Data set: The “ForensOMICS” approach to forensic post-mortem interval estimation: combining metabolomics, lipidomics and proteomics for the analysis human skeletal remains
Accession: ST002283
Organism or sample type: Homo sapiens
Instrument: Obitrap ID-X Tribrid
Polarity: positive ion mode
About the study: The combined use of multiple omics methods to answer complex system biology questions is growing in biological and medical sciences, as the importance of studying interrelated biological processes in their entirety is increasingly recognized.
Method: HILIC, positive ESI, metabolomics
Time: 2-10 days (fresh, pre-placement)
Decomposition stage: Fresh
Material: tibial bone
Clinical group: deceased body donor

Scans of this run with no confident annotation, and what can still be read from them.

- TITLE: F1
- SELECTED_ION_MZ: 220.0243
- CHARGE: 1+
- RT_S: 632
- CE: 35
87.9135  695
104.8563  715
121.9937  872
151.0555  796
174.0187  10000 C4H9NNaO3S+ loss of CH2O2
220.0242  2144 C5H11NNaO5S+ (precursor)
//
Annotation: Tentative composition C5H11NNaO5S+. (p = 0.86).
Possible structures for C5H11NO5S [M+Na]+ (probability): Tauropine, CC(NCCS(=O)(=O)O)C(=O)O (40%); none of these (60%)

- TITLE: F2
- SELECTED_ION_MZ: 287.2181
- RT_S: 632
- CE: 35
70.0647  2250 C4H8N+
72.0804  3955 C4H10N+
94.8650  1791
100.0751  5732 C5H10NO+
117.0764  1658
126.1187  1720
165.8432  1785
239.1493  2544
287.2177  10000 C12H27N6O2+ (precursor)
//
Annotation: Ion C12H27N6O2+, likely [M+H]+ of C12H26N6O2; structure open. Class: Carboxylic acids and derivatives. This scan alone may not settle the call. (p = 0.80).
Possible structures for C12H26N6O2 [M+H]+ (probability): CC(C)C(NC(=O)CN)C(=O)NCCCCN=C(N)N (in silico) (14%); none of these (86%)

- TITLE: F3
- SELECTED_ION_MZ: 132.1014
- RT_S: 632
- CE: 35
58.0648  1108 C3H8N+ loss of C3H6O2
59.0007  925
68.0491  4768 C4H6N+ loss of C2H8O2
76.0794  831
79.0612  862
86.0596  7998 C4H8NO+ loss of C2H6O
86.0959  10000 C5H12N+ loss of CH2O2
90.0547  1125 C3H8NO2+ loss of C3H6
//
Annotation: [M+H]+ of C6H13NO2; a weak lead is Leucine, CC(C)CC(N)C(=O)O or something close to it. Class: Carboxylic acids and derivatives. (p = 0.57) The spectrum may be mixed.
Possible structures for C6H13NO2 [M+H]+ (probability): Leucine, CC(C)CC(N)C(=O)O (57%); Isoleucine, CCC(C)C(N)C(=O)O (4%); none of these (39%)

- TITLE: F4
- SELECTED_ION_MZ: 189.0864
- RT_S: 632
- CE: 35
58.0648  2423 C3H8N+
65.0145  1520
86.0596  10000 C4H8NO+
140.0929  1575
//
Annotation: Ion C7H13N2O4+, likely [M+H]+ of C7H12N2O4; structure open. Class: Carboxylic acids and derivatives. (p = 0.84).
Possible structures for C7H12N2O4 [M+H]+ (probability): glycyl-hydroxyproline, NCC(=O)N1CC(O)CC1C(=O)O (25%); O=C(O)CNC(=O)C1CC(O)CN1 (4%); none of these (71%)

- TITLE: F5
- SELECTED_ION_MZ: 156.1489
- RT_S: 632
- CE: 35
72.0804  10000 C4H10N+ loss of C4H8N2
82.0647  1232 C5H8N+ loss of C3H10N2
85.0731  1237
85.0756  9116 C4H9N2+ loss of C4H9N
111.0910  1691 C6H11N2+ loss of C2H7N
//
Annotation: Ion C8H18N3+, likely [M+H]+ of C8H17N3; structure open. (p = 0.82).
Possible structures for C8H17N3 [M+H]+ (probability): 1-Ethyl-3-(3-dimethylaminopropyl)carbodiimide, CCN=C=NCCCN(C)C (26%); none of these (74%)

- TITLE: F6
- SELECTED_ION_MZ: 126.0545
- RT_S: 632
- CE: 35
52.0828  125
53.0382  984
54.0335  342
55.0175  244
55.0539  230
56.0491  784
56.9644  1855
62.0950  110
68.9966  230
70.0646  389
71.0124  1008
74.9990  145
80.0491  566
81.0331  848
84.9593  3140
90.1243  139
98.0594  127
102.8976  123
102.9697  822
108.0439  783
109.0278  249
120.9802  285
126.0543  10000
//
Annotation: Ion C6H8NO2+, likely [M+H]+ of C6H7NO2; structure open.

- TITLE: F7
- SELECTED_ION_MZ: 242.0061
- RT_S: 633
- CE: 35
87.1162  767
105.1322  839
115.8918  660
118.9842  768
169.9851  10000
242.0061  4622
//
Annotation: Likely inorganic or metal-containing ion. (p = 0.65)

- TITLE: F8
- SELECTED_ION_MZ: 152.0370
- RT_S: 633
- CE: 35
50.0603  2383
70.0647  10000 C4H8N+ loss of H2O3S
106.0644  2261
108.0107  3420 C2H6NO2S+ loss of C2H4O
137.8471  2323
152.0369  3389 C4H10NO3S+ (precursor)
//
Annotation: Tentative composition C4H10NO3S+. (p = 0.89)
